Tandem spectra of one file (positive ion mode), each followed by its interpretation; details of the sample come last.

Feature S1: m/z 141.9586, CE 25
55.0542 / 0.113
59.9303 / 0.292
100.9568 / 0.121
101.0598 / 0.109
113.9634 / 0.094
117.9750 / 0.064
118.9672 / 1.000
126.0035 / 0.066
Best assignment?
Likely inorganic or metal-containing ion. Estimated probability 0.80. Observed at 2136 s.

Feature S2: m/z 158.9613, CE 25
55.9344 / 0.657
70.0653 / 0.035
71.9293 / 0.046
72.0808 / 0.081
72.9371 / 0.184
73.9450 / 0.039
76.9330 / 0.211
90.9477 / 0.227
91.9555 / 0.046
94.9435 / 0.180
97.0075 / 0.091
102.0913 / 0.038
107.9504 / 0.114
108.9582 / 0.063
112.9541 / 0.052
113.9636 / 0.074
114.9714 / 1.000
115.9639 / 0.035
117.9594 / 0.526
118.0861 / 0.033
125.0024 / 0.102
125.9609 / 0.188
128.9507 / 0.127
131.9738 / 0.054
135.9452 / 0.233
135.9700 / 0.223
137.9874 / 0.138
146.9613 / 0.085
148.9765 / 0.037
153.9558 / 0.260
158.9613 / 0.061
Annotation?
Likely inorganic or metal-containing ion. Estimated probability 0.80. Observed at 2144 s.

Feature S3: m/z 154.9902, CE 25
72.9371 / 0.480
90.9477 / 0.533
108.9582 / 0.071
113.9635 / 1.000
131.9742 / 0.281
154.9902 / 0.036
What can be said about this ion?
Likely inorganic or metal-containing ion. Estimated probability 0.80. Observed at 2144 s.

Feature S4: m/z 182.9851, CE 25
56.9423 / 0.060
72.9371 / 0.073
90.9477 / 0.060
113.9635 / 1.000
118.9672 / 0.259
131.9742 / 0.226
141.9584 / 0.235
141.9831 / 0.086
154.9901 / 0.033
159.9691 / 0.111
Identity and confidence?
Likely inorganic or metal-containing ion. Estimated probability 0.80. Observed at 2144 s.

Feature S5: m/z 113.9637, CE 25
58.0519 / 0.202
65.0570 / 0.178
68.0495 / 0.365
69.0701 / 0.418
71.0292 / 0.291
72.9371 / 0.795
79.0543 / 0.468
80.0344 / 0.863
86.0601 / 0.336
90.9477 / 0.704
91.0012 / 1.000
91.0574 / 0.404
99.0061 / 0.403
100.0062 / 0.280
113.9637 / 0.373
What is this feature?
Likely iron adduct ion: FeC2H4NO+. This scan alone may not settle the call. Estimated probability 0.95. Observed at 2144 s.

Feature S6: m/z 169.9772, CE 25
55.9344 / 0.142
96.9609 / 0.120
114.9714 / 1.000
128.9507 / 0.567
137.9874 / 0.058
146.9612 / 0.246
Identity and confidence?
Likely inorganic or metal-containing ion. Estimated probability 0.80. Observed at 2145 s.

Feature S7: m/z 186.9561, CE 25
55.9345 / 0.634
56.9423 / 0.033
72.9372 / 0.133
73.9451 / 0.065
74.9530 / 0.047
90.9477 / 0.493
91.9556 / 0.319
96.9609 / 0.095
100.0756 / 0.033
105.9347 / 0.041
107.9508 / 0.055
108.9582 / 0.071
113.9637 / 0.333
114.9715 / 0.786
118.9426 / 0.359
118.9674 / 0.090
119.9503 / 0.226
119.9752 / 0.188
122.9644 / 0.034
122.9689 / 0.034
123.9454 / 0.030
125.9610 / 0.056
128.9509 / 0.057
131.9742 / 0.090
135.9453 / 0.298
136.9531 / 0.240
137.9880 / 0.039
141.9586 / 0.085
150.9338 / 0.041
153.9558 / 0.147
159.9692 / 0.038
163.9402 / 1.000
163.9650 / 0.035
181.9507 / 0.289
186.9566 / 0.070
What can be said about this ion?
Likely inorganic or metal-containing ion. Estimated probability 0.80. Observed at 2145 s.

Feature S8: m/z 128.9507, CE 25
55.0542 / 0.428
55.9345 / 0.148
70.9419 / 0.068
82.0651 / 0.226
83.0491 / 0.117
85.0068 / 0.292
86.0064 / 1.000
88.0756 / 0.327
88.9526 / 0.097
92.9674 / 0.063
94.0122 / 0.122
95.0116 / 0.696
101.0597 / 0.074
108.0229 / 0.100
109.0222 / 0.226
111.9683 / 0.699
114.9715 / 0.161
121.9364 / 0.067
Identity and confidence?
Not annotated. Observed at 2146 s.

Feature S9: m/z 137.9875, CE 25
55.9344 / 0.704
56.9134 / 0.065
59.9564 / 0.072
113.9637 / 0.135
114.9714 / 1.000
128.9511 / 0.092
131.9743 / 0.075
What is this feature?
Likely inorganic or metal-containing ion. Estimated probability 0.80. Observed at 2146 s.

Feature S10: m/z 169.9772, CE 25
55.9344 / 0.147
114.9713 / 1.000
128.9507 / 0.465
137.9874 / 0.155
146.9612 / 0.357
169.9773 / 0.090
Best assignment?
Likely inorganic or metal-containing ion. Estimated probability 0.80. Observed at 2152 s.

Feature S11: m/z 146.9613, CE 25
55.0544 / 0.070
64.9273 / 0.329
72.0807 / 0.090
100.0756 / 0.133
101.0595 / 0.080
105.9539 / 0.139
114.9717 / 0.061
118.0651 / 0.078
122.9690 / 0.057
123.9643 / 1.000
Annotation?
Not annotated. Observed at 2152 s.

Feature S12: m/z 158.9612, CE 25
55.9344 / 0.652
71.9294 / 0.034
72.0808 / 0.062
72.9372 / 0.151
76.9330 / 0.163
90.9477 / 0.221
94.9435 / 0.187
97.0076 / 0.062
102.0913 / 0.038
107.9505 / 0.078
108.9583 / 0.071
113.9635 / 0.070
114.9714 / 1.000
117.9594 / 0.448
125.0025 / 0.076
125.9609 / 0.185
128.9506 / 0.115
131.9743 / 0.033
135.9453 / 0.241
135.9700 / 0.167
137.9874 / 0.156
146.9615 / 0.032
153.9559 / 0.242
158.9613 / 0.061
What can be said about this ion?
Likely inorganic or metal-containing ion. Estimated probability 0.80. Observed at 2153 s.

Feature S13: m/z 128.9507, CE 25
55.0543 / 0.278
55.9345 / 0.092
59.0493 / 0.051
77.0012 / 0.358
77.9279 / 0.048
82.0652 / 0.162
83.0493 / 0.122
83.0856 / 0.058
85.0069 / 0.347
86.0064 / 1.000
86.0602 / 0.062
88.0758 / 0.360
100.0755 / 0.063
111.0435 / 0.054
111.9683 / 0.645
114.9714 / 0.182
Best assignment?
No annotation. Observed at 2153 s.

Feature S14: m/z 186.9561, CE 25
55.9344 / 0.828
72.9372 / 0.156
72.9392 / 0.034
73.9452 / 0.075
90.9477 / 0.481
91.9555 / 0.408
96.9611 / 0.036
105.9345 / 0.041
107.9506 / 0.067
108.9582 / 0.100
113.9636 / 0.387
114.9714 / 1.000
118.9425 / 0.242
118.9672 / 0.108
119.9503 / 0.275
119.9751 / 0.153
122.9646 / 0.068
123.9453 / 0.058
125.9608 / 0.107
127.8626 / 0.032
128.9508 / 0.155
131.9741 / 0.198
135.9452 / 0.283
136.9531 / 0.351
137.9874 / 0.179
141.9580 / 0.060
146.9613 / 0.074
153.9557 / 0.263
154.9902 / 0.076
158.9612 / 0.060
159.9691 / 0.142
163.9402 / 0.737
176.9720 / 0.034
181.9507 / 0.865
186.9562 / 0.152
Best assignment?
Likely inorganic or metal-containing ion. Estimated probability 0.80. Observed at 2153 s.

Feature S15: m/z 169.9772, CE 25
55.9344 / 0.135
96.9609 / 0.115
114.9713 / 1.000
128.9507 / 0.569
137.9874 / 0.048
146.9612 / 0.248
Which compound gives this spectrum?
Likely inorganic or metal-containing ion. Estimated probability 0.80. Observed at 2161 s.

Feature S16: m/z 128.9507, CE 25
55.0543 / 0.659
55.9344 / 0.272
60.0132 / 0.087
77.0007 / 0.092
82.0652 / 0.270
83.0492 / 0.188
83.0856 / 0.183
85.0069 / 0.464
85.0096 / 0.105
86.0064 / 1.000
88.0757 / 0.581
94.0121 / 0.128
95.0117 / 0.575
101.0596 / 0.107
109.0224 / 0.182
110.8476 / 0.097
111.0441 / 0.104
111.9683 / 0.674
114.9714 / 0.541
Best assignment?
Not annotated. Observed at 2162 s.

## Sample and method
Sample origin: Homo sapiens
MS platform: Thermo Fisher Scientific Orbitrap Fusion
Material: infant stool
Extract: methanol
Clinical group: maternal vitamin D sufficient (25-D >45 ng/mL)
This injection: chromatography: Reversed phase; Phenomenex Luna C18 (100 mm x 1 mm, 3-micron, 100 angstrom Pore); vitamin d status: High; sample source: Infant Stool MS Ionization
Title: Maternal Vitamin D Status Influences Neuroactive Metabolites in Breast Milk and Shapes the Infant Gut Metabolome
